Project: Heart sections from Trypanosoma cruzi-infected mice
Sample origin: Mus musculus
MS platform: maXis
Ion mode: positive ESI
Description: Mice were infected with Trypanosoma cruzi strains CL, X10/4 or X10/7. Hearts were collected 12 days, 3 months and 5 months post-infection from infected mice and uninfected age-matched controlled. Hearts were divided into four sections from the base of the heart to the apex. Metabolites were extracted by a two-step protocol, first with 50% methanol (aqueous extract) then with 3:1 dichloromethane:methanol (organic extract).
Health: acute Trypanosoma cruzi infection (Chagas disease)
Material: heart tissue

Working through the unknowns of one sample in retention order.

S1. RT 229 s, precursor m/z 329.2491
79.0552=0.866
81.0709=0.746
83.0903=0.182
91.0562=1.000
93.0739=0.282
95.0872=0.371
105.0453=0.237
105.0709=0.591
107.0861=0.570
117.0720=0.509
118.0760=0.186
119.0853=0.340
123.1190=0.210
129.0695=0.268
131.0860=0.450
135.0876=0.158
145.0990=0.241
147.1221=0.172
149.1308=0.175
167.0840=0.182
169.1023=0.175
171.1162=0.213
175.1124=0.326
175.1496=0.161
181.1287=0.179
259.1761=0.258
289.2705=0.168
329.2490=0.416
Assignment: Composition C22H33O2+; not identified further.

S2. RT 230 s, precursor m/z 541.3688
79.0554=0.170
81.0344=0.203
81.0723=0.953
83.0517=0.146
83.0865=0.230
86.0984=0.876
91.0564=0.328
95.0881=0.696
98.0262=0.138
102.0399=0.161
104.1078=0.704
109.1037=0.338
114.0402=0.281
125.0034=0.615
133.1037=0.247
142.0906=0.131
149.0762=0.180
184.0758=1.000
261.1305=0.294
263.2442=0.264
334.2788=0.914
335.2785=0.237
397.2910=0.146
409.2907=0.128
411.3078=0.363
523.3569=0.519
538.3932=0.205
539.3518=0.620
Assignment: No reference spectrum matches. Formula: undetermined. Mass differences fit H2O to 523.3569. Low-mass fragments fit 104.1078 C5H14NO+, 83.0865 C6H11+, 81.0344 C5H5O+, 79.0554 C6H7+.

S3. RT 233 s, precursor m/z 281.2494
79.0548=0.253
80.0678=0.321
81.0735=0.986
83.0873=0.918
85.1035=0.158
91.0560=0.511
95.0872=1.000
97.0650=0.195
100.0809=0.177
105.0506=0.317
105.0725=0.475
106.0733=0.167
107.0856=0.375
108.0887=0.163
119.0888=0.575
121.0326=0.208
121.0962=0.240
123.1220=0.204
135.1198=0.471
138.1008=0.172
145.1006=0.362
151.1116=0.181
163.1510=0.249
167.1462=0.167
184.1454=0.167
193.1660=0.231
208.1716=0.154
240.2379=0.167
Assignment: Tentative composition C18H33O2+. Much of the strong signal is not assigned to this ion.

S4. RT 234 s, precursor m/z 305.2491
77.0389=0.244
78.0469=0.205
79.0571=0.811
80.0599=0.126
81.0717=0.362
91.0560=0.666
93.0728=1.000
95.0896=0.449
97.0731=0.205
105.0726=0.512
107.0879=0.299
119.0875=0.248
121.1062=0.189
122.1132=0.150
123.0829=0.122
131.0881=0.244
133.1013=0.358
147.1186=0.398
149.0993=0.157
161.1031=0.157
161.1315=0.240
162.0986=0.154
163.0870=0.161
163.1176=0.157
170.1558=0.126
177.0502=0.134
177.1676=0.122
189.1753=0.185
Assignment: Tentative composition C20H33O2+. This scan alone may not settle the call. Much of the strong signal is not assigned to this ion.

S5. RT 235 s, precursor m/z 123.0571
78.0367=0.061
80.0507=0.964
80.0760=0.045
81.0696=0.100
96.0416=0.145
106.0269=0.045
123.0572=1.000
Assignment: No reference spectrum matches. Formula: undetermined. Mass differences fit HNCO to 80.0507. Low-mass fragments fit 80.0507 C5H6N+.

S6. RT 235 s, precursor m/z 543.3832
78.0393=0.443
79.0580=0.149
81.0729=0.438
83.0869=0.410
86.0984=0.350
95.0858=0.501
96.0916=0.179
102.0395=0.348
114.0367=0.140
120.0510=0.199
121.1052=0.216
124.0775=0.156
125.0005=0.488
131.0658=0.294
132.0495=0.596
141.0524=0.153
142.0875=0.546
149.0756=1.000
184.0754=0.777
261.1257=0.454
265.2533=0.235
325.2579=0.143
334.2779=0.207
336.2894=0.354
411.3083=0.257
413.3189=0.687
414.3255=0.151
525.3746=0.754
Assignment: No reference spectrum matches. Formula: undetermined. Mass differences fit H2O to 525.3746. Low-mass fragments fit 142.0875 C7H12NO2+, 95.0858 C7H11+, 83.0869 C6H11+.

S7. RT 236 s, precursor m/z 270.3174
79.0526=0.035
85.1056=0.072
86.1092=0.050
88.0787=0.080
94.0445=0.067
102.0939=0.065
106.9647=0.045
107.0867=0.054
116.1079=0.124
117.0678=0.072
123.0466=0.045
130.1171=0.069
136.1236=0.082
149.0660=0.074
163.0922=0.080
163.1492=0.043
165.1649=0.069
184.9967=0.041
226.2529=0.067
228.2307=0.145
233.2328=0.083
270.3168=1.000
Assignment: Tentative composition C18H40N+. This scan alone may not settle the call.

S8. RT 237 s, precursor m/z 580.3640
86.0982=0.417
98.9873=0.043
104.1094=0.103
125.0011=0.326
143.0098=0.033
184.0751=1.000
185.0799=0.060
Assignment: C28H55NO9P+; most likely C28H54NO9P as [M+H]+. No structure assigned. This scan alone may not settle the call. Confidence 0.75.
Assigned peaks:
184.0751 = C12H10NO+

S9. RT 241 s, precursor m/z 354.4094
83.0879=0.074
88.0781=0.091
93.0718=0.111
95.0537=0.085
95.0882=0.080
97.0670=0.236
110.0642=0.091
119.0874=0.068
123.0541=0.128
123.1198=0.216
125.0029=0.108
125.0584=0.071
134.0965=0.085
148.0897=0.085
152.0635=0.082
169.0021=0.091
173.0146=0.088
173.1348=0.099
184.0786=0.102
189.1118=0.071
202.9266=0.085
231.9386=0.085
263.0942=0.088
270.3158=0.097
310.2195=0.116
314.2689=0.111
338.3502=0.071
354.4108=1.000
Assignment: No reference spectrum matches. Formula: undetermined. Low-mass fragments fit 134.0965 C9H12N+.

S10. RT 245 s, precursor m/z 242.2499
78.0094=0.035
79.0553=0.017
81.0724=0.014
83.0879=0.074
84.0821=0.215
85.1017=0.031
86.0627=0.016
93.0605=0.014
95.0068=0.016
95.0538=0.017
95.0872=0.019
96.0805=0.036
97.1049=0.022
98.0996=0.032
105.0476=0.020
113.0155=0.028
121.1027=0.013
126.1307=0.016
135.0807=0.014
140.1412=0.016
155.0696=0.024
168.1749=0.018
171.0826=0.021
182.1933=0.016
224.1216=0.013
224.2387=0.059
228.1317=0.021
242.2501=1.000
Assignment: C15H32NO+; most likely C15H31NO as [M+H]+. No structure assigned. This scan alone may not settle the call. Confidence 0.72.
Assigned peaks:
79.0553 = C6H7+
84.0821 = C5H10N+
85.1017 = C6H13+
96.0805 = C6H10N+
168.1749 = C11H22N+ (C4H10O lost)
224.2387 = C15H30N+ (H2O lost)
242.2501 = C15H32NO+ precursor

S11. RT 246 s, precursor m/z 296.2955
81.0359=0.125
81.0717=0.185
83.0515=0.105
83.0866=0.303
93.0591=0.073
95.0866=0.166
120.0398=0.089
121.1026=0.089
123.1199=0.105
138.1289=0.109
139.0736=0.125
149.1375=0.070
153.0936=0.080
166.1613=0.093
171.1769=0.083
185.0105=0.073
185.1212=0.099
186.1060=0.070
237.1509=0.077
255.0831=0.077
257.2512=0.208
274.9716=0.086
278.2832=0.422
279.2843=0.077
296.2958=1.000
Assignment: Composition C19H38NO+; not identified further.

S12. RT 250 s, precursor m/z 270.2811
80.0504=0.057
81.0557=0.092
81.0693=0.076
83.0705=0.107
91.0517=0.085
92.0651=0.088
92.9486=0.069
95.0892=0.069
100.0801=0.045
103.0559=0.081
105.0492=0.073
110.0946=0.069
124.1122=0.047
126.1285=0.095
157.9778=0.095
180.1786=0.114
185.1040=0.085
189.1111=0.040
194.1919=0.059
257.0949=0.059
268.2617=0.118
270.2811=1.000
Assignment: Tentative composition C17H36NO+. This scan alone may not settle the call.

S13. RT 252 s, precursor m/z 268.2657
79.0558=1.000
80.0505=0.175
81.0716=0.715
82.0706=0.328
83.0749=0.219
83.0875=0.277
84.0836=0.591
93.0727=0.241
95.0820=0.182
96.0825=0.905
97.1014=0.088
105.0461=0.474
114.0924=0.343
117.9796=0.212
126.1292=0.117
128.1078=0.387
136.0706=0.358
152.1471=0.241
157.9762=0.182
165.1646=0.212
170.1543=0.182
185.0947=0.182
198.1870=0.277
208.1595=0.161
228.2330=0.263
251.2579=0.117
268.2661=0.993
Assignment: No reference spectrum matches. Formula: undetermined. Low-mass fragments fit 165.1646 C12H21+, 128.1078 C7H14NO+, 114.0924 C6H12NO+, 97.1014 C7H13+.

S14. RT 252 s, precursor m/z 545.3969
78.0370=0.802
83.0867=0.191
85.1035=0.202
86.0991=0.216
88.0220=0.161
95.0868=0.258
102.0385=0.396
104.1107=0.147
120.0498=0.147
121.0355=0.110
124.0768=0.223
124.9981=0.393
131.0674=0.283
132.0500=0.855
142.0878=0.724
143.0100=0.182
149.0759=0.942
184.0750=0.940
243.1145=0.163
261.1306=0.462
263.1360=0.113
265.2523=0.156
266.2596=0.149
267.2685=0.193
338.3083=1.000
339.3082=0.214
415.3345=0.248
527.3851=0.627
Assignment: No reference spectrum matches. Formula: undetermined. Mass differences fit H2O to 527.3851. Low-mass fragments fit 124.0768 C7H10NO+, 95.0868 C7H11+, 83.0867 C6H11+.

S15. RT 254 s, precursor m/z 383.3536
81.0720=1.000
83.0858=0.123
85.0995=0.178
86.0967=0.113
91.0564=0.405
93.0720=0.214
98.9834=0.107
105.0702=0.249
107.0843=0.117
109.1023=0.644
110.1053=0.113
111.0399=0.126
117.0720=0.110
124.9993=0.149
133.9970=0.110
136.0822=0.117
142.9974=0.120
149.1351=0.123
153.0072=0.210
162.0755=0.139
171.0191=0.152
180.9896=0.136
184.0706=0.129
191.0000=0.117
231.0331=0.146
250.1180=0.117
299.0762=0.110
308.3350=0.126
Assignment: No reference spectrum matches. Formula: undetermined. Low-mass fragments fit 142.9974 C5H3O5+, 109.1023 C8H13+, 105.0702 C8H9+, 86.0967 C5H12N+, 83.0858 C6H11+.

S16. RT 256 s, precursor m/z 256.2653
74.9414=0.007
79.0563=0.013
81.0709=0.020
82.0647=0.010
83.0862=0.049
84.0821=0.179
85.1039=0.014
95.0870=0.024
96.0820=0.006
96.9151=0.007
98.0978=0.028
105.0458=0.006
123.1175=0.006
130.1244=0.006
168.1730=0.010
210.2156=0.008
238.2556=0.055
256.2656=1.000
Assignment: Composition C16H34NO+; not identified further. This scan alone may not settle the call. Confidence 0.92.
Assigned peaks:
81.0709 = C6H9+
82.0647 = C5H8N+
83.0862 = C6H11+
84.0821 = C5H10N+
98.0978 = C6H12N+
256.2656 = C16H34NO+ precursor

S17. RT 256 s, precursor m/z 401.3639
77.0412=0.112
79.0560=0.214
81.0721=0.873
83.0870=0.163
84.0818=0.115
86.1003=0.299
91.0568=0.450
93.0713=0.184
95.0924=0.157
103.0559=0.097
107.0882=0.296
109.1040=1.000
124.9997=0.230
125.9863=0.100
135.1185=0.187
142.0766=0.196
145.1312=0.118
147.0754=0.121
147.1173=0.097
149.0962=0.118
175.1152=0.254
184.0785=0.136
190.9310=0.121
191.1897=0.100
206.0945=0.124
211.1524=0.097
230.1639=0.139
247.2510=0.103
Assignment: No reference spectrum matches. Formula: undetermined. Low-mass fragments fit 147.1173 C11H15+, 84.0818 C5H10N+.

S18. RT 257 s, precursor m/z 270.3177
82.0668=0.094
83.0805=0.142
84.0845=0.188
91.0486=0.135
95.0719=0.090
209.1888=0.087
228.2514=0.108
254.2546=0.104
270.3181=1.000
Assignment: Tentative composition C18H40N+. This scan alone may not settle the call.

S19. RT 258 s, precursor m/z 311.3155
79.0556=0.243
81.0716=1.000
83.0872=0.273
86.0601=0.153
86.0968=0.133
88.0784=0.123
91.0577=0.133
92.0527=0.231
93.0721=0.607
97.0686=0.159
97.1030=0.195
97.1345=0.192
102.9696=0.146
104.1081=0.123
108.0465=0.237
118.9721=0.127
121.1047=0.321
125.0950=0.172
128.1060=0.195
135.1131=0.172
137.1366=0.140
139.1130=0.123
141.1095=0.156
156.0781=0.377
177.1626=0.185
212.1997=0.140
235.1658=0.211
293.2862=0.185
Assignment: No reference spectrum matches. Formula: undetermined. Low-mass fragments fit 104.1081 C5H14NO+, 86.0968 C5H12N+, 86.0601 C4H8NO+.
